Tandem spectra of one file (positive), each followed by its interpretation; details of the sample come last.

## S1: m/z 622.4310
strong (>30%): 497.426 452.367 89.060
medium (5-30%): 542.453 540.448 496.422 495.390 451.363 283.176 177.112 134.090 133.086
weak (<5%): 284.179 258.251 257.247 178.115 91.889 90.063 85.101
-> By mass alone: 89.060 C4H9O2+. Possible markers: 89.060 (polyethylene glycol unit). Eluted at 5.8 min.

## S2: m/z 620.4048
strong (>30%): 540.447 495.390 [C26H55O8+ (C2H7NO3S lost)] 133.086 89.060 [C4H9O2+]
medium (5-30%): 327.202 [C14H31O8+] 301.274 [C18H37O3+] 257.248 [C16H33O2+] 177.112 85.101 [C6H13+]
weak (<5%): 283.177 221.139 117.091 97.101
-> Ion formula C28H62NO11S+; adduct and structure open. This scan alone may not settle the call. (p = 0.93). Eluted at 5.9 min.

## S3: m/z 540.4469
strong (>30%): 540.449 [precursor] 133.086 89.060
medium (5-30%): 495.390 [C26H55O8+ (C2H7N lost)] 327.203 [C14H31O8+] 301.274 257.247 [C16H33O2+] 177.112 117.091 [C6H13O2+] 85.101 [C6H13+]
weak (<5%): 451.363 283.177 239.148 221.140 161.118 131.071 97.102 [C7H13+] 91.889 87.044
-> Tentatively CCCCCCCCCCCCCCOCCOCCOCCOCCOCCOCCOCCO or a related isomer (C28H58O8, [M+NH4]+). (p = 0.53). Eluted at 5.8 min.
Possible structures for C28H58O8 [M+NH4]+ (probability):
  CCCCCCCCCCCCCCOCCOCCOCCOCCOCCOCCOCCO (0.53)
  other (0.47)

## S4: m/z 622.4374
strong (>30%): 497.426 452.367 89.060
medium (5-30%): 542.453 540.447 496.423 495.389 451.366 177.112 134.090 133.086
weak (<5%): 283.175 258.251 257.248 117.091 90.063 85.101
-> By mass alone: 89.060 C4H9O2+. Possible markers: 89.060 (polyethylene glycol unit). Eluted at 5.8 min.

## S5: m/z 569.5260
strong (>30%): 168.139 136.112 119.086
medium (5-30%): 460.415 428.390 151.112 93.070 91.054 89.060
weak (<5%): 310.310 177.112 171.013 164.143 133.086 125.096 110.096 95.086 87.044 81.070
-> Ranked ion formulas (unconfirmed): C34H69N2O4+ 0.51. Assuming C34H69N2O4+: fragment formulas: 310.310 C20H40NO+, 168.139 C10H18NO+, 151.112 C10H15O+, 136.112 C9H14N+, 125.096 C8H13O+, 119.086 C9H11+, 93.070 C7H9+, 91.054 C7H7+. Eluted at 5.9 min.

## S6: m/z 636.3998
strong (>30%): 539.416 [C28H59O9+ (H3NO3S lost)] 133.086 89.060 [C4H9O2+]
medium (5-30%): 556.442 371.228 [C16H35O9+] 301.274 [C18H37O3+] 257.248 [C16H33O2+] 177.112 117.091 [C6H13O2+] 85.101 [C6H13+]
weak (<5%): 283.175 221.139 213.221 111.117 97.101 [C7H13+] 87.044 [C4H7O2+]
-> Likely CCCCCCCCCCCCOCCOCCOCCOCCOCCOCCOCCOCCOS(=O)(=O)O or a close isomer (C28H58O12S, [M+NH4]+). Class: Organic sulfuric acids and derivatives. (p = 0.72). Eluted at 5.9 min.
Possible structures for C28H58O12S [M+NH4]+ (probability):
  CCCCCCCCCCCCOCCOCCOCCOCCOCCOCCOCCOCCOS(=O)(=O)O (0.72)
  other (0.28)

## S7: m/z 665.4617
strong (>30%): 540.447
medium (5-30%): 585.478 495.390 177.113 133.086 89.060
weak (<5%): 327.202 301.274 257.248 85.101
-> By mass alone: 89.060 C4H9O2+. Possible markers: 89.060 (polyethylene glycol unit). Eluted at 5.9 min.

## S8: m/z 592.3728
strong (>30%): 495.390 [C26H55O8+ (H3NO3S lost)] 133.086 89.060 [C4H9O2+]
medium (5-30%): 512.416 327.202 [C14H31O8+] 301.274 [C18H37O3+] 257.248 [C16H33O2+] 177.112 117.091 [C6H13O2+] 97.101 [C7H13+] 85.101 [C6H13+]
weak (<5%): 451.364 283.176 221.138 213.221 111.117 99.117 87.044 83.086
-> Tentatively CCCCCCCCCCCCOCCOCCOCCOCCOCCOCCOCCOS(=O)(=O)O or a related isomer (C26H54O11S, [M+NH4]+). (p = 0.57). Eluted at 5.8 min.
Possible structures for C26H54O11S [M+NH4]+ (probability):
  CCCCCCCCCCCCOCCOCCOCCOCCOCCOCCOCCOS(=O)(=O)O (0.57)
  other (0.43)

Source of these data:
Instrument: Q Exactive
Study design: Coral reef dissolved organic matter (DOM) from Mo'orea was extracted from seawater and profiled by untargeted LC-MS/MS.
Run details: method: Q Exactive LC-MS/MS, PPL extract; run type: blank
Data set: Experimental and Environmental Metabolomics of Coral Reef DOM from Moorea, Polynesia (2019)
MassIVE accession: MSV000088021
